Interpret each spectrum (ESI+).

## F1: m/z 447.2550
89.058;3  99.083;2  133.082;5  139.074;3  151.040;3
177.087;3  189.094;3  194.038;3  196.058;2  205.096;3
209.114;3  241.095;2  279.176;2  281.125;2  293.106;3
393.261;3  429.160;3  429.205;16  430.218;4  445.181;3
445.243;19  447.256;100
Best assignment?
No confident formula. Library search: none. Observed at 3.3 min.

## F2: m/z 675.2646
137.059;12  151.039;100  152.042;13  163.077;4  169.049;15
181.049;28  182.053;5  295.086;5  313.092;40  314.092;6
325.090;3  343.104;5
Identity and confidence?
[M+H]+ of C34H42O14; a weak lead is COc1cc(CC(CO)C(CO)Cc2ccc(OC3OC(COC(=O)c4ccc(O)c(OC)c4)C(O)C(O)C3O)c(OC)c2)ccc1O or something close to it. Estimated probability 0.57. Observed at 3.4 min.
Assigned peaks: 137.059 C8H9O2+ | 151.039 C8H7O3+ | 169.049 C8H9O4+ | 181.049 C9H9O4+ | 313.092 C14H17O8+
Structure candidates for C34H42O14 [M+H]+, most likely first: COc1cc(CC(CO)C(CO)Cc2ccc(OC3OC(COC(=O)c4ccc(O)c(OC)c4)C(O)C(O)C3O)c(OC)c2)ccc1O 0.57 | other 0.43

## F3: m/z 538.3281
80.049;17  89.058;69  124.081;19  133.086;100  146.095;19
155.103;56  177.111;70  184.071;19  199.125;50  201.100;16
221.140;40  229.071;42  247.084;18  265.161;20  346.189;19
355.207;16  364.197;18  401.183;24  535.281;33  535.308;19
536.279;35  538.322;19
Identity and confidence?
By mass alone: 146.095 C10H12N+, 133.086 C6H13O3+, 80.049 C5H6N+. Commonly read as 133.086 (polyethylene glycol unit), though other structures fit. No confident formula. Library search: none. Observed at 3.4 min.

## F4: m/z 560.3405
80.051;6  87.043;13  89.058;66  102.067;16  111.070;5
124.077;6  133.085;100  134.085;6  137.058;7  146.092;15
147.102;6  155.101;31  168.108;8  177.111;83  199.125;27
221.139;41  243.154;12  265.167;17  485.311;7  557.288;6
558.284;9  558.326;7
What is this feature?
Tentative composition C28H50NO10+. This scan alone may not settle the call. Estimated probability 0.80. Observed at 3.4 min.
Assigned peaks: 87.043 C4H7O2+ | 133.085 C6H13O3+ | 137.058 C8H9O2+ | 147.102 C7H15O3+ | 177.111 C8H17O4+ | 265.167 C15H23NO3+• | 485.311 C26H45O8+ (loss of C2H5NO2)

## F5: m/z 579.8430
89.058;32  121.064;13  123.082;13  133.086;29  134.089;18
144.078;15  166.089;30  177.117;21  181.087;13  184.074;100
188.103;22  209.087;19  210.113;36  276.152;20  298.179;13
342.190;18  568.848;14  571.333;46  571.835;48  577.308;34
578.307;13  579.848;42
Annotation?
By mass alone: 121.064 C8H9O+. No confident formula. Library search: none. Observed at 3.4 min.

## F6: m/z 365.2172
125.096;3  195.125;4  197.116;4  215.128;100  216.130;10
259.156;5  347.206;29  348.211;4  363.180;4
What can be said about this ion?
C17H33O8+; most likely C17H32O8 as [M+H]+. No structure assigned. Observed at 3.4 min.

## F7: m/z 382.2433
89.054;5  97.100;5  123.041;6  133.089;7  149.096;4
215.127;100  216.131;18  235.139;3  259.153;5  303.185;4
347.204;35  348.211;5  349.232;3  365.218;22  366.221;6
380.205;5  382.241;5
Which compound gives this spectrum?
The ion is C17H36NO8+. Another ion of the same compound would help confirm this. Much of the strong signal is not assigned to this ion. Observed at 3.4 min.

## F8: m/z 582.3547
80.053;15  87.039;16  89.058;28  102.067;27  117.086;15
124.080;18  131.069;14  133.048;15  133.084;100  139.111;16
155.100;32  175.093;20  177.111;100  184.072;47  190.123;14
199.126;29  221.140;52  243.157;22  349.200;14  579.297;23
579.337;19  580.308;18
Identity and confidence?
By mass alone: 139.111 C9H15O+. No confident formula. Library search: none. Observed at 3.4 min.

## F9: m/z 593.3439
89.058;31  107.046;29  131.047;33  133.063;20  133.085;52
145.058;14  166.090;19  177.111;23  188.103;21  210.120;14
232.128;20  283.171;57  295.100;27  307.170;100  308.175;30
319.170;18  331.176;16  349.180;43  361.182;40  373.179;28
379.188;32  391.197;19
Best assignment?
No confident formula. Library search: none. Observed at 3.4 min.

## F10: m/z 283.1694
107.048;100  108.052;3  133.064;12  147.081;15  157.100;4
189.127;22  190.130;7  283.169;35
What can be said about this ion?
The ion is C19H23O2+. This scan alone may not settle the call. Estimated probability 0.92. Observed at 3.4 min.
Assigned peaks: 107.048 C7H7O+ | 133.064 C9H9O+ | 189.127 C13H17O+ (loss of C6H6O) | 283.169 C19H23O2+ precursor

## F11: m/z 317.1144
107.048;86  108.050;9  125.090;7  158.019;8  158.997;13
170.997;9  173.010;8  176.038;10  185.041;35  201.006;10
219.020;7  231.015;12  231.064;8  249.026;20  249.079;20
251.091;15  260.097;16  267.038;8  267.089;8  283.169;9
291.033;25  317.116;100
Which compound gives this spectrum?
No confident formula. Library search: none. Observed at 3.4 min.

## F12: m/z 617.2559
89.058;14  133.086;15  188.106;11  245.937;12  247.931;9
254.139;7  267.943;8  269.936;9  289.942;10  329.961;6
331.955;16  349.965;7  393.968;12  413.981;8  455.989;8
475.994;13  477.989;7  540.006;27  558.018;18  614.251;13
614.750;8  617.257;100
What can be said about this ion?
Tentative composition C30H42NaO12+. This scan alone may not settle the call. Observed at 3.5 min.

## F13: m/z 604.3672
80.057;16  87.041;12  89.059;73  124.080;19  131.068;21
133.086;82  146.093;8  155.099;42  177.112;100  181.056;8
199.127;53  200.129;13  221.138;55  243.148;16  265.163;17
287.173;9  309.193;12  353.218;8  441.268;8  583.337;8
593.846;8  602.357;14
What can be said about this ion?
Tentative composition C30H54NO11+. This scan alone may not settle the call. Estimated probability 0.89. Observed at 3.5 min.
Assigned peaks: 89.059 C4H9O2+ | 133.086 C6H13O3+ | 177.112 C8H17O4+ | 221.138 C10H21O5+ | 265.163 C12H25O6+ | 309.193 C17H27NO4+• | 441.268 C20H41O10+

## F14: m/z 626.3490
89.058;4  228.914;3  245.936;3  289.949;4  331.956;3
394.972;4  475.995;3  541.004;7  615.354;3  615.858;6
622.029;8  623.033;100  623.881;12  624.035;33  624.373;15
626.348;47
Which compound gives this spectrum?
Tentative composition C30H53NNaO11+. Another ion of the same compound would help confirm this. Much of the strong signal is not assigned to this ion. Observed at 3.5 min.

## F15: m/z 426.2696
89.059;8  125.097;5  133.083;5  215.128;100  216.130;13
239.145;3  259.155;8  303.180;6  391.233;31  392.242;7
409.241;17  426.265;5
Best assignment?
C19H40NO9+; most likely C19H36O9 as [M+NH4]+. No structure assigned. This scan alone may not settle the call. Estimated probability 0.83. Observed at 3.5 min.
Assigned peaks: 89.059 C4H9O2+ | 215.128 C11H19O4+ | 391.233 C19H35O8+ (loss of H2O + NH3) | 409.241 C19H37O9+ (loss of NH3) | 426.265 C19H40NO9+ precursor
Structure candidates for C19H36O9 [M+NH4]+, most likely first: O=C(O)CCCCCCCC(=O)OCCOCCOCCOCCOCCO (in silico) 0.16 | other 0.84
